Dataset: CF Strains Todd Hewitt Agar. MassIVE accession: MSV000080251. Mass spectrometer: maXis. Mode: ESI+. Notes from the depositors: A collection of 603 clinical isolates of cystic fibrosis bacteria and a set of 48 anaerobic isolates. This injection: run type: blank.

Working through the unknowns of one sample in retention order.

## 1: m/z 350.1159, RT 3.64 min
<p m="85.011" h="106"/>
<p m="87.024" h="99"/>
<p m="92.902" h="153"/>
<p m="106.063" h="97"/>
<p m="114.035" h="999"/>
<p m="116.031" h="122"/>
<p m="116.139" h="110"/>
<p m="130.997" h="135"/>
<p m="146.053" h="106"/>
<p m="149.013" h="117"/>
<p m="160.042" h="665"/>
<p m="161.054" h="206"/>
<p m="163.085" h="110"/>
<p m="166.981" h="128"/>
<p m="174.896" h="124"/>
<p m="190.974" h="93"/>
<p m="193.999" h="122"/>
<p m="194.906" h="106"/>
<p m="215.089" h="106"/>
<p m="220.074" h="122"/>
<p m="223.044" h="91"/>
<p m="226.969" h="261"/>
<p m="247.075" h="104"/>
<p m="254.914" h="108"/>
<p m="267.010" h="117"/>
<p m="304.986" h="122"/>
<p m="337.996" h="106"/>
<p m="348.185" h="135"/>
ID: Composition C16H20N3O4S+; not identified further.

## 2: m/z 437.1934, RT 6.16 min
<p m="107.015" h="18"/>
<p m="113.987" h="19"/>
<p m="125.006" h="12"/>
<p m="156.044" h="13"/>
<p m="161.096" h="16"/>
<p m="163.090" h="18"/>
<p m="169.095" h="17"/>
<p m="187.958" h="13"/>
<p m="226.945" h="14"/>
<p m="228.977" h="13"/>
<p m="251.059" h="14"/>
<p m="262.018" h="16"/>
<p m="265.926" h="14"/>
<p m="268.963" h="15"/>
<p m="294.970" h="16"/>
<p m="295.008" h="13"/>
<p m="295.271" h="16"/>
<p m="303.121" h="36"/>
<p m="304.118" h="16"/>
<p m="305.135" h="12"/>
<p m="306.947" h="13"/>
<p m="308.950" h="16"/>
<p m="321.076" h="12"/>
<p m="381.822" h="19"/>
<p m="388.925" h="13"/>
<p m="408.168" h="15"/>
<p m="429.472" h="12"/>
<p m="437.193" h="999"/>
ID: Best ion formula, uncertain: C24H30NaO6+. Another ion of the same compound would help confirm this.

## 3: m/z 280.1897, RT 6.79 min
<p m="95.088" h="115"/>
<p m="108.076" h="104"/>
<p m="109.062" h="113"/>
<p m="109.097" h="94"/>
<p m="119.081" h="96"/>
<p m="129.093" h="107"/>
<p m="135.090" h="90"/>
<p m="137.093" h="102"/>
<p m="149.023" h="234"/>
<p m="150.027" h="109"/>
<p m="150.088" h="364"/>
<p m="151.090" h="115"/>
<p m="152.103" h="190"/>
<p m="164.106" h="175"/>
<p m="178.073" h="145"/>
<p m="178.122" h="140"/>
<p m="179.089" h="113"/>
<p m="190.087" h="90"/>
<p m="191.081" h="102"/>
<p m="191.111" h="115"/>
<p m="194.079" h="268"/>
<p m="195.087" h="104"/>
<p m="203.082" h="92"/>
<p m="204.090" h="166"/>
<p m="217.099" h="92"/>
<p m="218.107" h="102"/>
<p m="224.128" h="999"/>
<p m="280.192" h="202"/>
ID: Ion C16H26NO3+, likely [M+H]+ of C16H25NO3; structure open. Some main peaks are unassigned, so the spectrum may be mixed.

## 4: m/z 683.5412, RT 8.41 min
<p m="127.042" h="50"/>
<p m="148.143" h="44"/>
<p m="149.035" h="40"/>
<p m="154.005" h="38"/>
<p m="164.921" h="48"/>
<p m="177.069" h="41"/>
<p m="190.900" h="40"/>
<p m="248.875" h="38"/>
<p m="249.836" h="36"/>
<p m="284.773" h="40"/>
<p m="285.925" h="44"/>
<p m="347.869" h="47"/>
<p m="350.254" h="36"/>
<p m="350.980" h="39"/>
<p m="351.267" h="40"/>
<p m="351.699" h="47"/>
<p m="352.259" h="70"/>
<p m="353.266" h="999"/>
<p m="353.342" h="61"/> (C23H45O2+)
<p m="354.269" h="313"/>
<p m="355.274" h="65"/>
<p m="361.868" h="40"/>
<p m="363.155" h="38"/>
<p m="401.230" h="44"/>
<p m="537.397" h="40"/>
<p m="607.398" h="47"/>
<p m="608.507" h="39"/>
<p m="681.420" h="40"/>
ID: Composition C38H76NaO8+; not identified further. This scan alone may not settle the call. (p = 0.96)

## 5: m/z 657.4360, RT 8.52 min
<p m="83.046" h="51"/>
<p m="84.118" h="76"/>
<p m="107.901" h="57"/>
<p m="108.054" h="59"/>
<p m="134.013" h="56"/>
<p m="149.061" h="85"/>
<p m="186.137" h="63"/>
<p m="219.174" h="149"/> (C15H23O+)
<p m="267.120" h="999"/> (C14H19O5+)
<p m="268.123" h="135"/>
<p m="269.125" h="53"/>
<p m="272.752" h="58"/>
<p m="323.185" h="823"/> (C18H27O5+)
<p m="324.189" h="130"/>
<p m="326.217" h="56"/>
<p m="379.248" h="170"/> (C22H35O5+)
<p m="413.203" h="78"/>
<p m="415.177" h="200"/> (C23H27O7+)
<p m="416.181" h="222"/>
<p m="433.185" h="209"/> (C23H29O8+)
<p m="435.187" h="70"/>
<p m="471.237" h="251"/> (C27H35O7+ (C12H26O lost))
<p m="472.242" h="122"/>
<p m="475.235" h="55"/> (C26H35O8+ (C13H26 lost))
<p m="489.258" h="213"/>
<p m="527.299" h="348"/> (C31H43O7+ (C8H18O lost))
<p m="528.302" h="76"/>
<p m="529.309" h="52"/>
ID: Tentatively CC(C)(C)c1cc(CCC(=O)OCC(CO)(CO)COC(=O)CCc2cc(C(C)(C)C)c(O)c(C(C)(C)C)c2)cc(C(C)(C)C)c1O (C39H60O8, [M+H]+). Class: Benzene and substituted derivatives. (p = 0.60).
Possible structures for C39H60O8 [M+H]+ (probability): CC(C)(C)c1cc(CCC(=O)OCC(CO)(CO)COC(=O)CCc2cc(C(C)(C)C)c(O)c(C(C)(C)C)c2)cc(C(C)(C)C)c1O, p=0.60; CC(C)(C)c1cc(CCC(=O)OCC(C)(COC(=O)CCc2cc(C(C)(C)C)c(O)c(C(C)(C)C)c2)C(O)O)cc(C(C)(C)C)c1O, p=0.07; other, p=0.33

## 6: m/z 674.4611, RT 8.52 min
<p m="101.058" h="161"/>
<p m="218.884" h="126"/>
<p m="219.175" h="331"/> (C15H23O+)
<p m="248.812" h="157"/>
<p m="252.877" h="192"/>
<p m="263.094" h="148"/>
<p m="267.124" h="687"/>
<p m="268.130" h="209"/>
<p m="268.178" h="159"/>
<p m="290.128" h="135"/>
<p m="301.911" h="144"/>
<p m="323.183" h="999"/> (C18H27O5+)
<p m="324.184" h="284"/>
<p m="365.070" h="116"/>
<p m="394.942" h="146"/>
<p m="415.170" h="281"/>
<p m="415.218" h="231"/>
<p m="433.179" h="347"/>
<p m="434.180" h="157"/>
<p m="442.292" h="118"/> (C27H40NO4+)
<p m="465.354" h="207"/> (C28H49O5+)
<p m="471.239" h="172"/>
<p m="489.246" h="349"/> (C27H37O8+ (C12H27N lost))
<p m="490.247" h="118"/>
<p m="496.172" h="146"/>
<p m="512.434" h="129"/>
<p m="528.292" h="159"/>
<p m="537.401" h="120"/>
ID: Best ion formula, uncertain: C39H64NO8+. Another ion of the same compound would help confirm this. (p = 0.73)

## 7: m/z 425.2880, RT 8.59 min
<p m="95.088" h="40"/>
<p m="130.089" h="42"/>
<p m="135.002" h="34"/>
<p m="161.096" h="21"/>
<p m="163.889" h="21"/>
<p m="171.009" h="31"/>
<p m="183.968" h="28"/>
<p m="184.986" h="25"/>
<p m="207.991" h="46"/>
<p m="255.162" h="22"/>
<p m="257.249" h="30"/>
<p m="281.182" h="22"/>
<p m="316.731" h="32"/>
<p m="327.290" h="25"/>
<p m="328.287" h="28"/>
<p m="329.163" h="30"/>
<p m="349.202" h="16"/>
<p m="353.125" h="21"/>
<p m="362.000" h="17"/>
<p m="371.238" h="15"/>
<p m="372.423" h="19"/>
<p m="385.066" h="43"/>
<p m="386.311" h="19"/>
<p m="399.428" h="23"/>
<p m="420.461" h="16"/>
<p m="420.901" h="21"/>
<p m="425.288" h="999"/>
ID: Best ion formula, uncertain: C22H42NaO6+. This scan alone may not settle the call.

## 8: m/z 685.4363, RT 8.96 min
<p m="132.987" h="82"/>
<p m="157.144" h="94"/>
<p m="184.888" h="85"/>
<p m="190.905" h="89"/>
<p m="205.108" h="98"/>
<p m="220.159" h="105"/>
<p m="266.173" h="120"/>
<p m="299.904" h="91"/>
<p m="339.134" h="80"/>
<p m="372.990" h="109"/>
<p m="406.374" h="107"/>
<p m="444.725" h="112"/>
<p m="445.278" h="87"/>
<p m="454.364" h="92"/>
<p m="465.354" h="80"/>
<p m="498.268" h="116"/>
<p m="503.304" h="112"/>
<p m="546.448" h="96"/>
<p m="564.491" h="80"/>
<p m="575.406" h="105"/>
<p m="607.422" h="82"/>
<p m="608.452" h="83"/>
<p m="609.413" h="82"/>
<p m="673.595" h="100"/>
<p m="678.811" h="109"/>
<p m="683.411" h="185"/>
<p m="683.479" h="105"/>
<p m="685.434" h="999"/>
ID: Composition C42H63NaO4P+; not identified further. Another ion of the same compound would help confirm this.
